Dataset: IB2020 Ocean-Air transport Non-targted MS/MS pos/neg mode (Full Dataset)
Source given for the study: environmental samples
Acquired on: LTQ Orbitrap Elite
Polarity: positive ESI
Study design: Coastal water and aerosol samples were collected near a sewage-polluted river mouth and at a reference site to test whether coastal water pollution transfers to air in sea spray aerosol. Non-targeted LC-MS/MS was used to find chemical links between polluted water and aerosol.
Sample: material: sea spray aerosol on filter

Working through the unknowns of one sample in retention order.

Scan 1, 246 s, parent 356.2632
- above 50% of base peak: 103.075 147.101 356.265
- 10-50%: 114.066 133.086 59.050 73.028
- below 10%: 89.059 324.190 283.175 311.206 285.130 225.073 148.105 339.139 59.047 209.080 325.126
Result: By mass alone: 147.101 C7H15O3+, 133.086 C6H13O3+, 114.066 C4H8N3O+, 103.075 C5H11O2+, 89.059 C4H9O2+, 73.028 C3H5O2+. Formula: undetermined. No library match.

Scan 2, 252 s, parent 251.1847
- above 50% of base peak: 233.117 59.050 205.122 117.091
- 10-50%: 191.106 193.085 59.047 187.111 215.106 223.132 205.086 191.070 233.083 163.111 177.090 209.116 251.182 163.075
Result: Likely formula C12H26O5 ([M+H]+, ion C12H27O5+).

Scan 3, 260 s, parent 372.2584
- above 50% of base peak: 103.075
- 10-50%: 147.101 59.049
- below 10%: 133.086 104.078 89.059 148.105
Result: Likely COCCOCCOCCOCCOCCOCCOCCOC (C16H34O8, [M+NH4]+). Likely class: Organooxygen compounds. (p = 0.79).
Peaks: 59.049 C3H7O+; 103.075 C5H11O2+ from *CCOCCOC; 133.086 C6H13O3+ from *COCCOCCOC; 147.101 C7H15O3+ from *CCOCCOCCOC
Chance of each structure for C16H34O8 [M+NH4]+: COCCOCCOCCOCCOCCOCCOCCOC, p=79%; something else, p=21%

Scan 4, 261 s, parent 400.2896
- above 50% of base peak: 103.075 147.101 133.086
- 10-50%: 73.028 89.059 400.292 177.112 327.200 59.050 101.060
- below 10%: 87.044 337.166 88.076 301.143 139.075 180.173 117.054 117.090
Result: Tentative composition C18H42NO8+. This spectrum alone may not be enough to confirm it. (p = 0.71).
Peaks: 59.050 C3H7O+; 73.028 C3H5O2+; 87.044 C4H7O2+; 89.059 C4H9O2+; 101.060 C5H9O2+; 103.075 C5H11O2+; 117.054 C5H9O3+; 117.090 C6H13O2+; 133.086 C6H13O3+; 139.075 C8H11O2+; 147.101 C7H15O3+; 177.112 C8H17O4+; 327.200 C14H31O8+ (loss of C4H11N); 400.292 C18H42NO8+ (precursor)

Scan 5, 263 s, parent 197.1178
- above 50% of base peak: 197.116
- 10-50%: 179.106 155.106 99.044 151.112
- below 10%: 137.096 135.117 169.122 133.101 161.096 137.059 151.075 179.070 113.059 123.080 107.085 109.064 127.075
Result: Losses from the precursor: H2O to 179.106, C2H2O to 155.106, CH2O2 to 151.112, C2H4O2 to 137.096. By mass alone: 169.122 C10H17O2+, 155.106 C9H15O2+, 151.112 C10H15O+, 151.075 C9H11O2+, 137.096 C9H13O+, 137.059 C8H9O2+, 135.117 C10H15+, 133.101 C10H13+, 127.075 C7H11O2+, 123.080 C8H11O+, 113.059 C6H9O2+, 109.064 C7H9O+, 107.085 C8H11+, 99.044 C5H7O2+. Formula: undetermined. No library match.

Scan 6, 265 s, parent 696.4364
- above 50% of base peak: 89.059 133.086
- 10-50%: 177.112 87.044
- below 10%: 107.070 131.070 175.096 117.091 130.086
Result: Likely HO-PEG15-OH, OCCOCCOCCOCCOCCOCCOCCOCCOCCOCCOCCOCCOCCOCCOCCO (C30H62O16, [M+NH4]+). Likely class: Organooxygen compounds. (p = 0.89).
Peaks: 87.044 C4H7O2+; 89.059 C4H9O2+ from *CCOCCO; 107.070 C4H11O3+ from *OCCOCCO; 131.070 C6H11O3+; 133.086 C6H13O3+ from *CCOCCOCCO; 177.112 C8H17O4+ from *CCOCCOCCOCCO
Chance of each structure for C30H62O16 [M+NH4]+: HO-PEG15-OH, OCCOCCOCCOCCOCCOCCOCCOCCOCCOCCOCCOCCOCCOCCOCCO, p=89%; something else, p=11%

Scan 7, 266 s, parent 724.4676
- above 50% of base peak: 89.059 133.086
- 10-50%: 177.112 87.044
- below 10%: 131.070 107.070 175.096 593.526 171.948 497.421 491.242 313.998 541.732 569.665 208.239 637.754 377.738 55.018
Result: Tentative composition C32H70NO16+. (p = 0.59).
Peaks: 87.044 C4H7O2+; 89.059 C4H9O2+; 107.070 C4H11O3+; 131.070 C6H11O3+; 133.086 C6H13O3+; 175.096 C8H15O4+; 177.112 C8H17O4+
Chance of each structure for C32H66O16 [M+NH4]+: OCCOCCOCCOCCOCCOCCOCCOCCCCOCCOCCOCCOCCOCCOCCOCCO (in silico), p=11%; CCOCCOCCOCCOCCOCCOCCOCCOCCOCCOCCOCCOCCOCCOCCOCCO, p=4%; something else, p=85%

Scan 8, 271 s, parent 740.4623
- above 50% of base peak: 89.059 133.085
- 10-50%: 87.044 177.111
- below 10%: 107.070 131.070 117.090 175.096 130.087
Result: Likely HO-PEG16-OH, OCCOCCOCCOCCOCCOCCOCCOCCOCCOCCOCCOCCOCCOCCOCCOCCO (C32H66O17, [M+NH4]+). Likely class: Organooxygen compounds. (p = 0.84).
Peaks: 87.044 C4H7O2+; 89.059 C4H9O2+ from *CCOCCO; 107.070 C4H11O3+ from *OCCOCCO; 131.070 C6H11O3+; 133.085 C6H13O3+ from *CCOCCOCCO; 177.111 C8H17O4+ from *CCOCCOCCOCCO
Chance of each structure for C32H66O17 [M+NH4]+: HO-PEG16-OH, OCCOCCOCCOCCOCCOCCOCCOCCOCCOCCOCCOCCOCCOCCOCCOCCO, p=84%; something else, p=16%
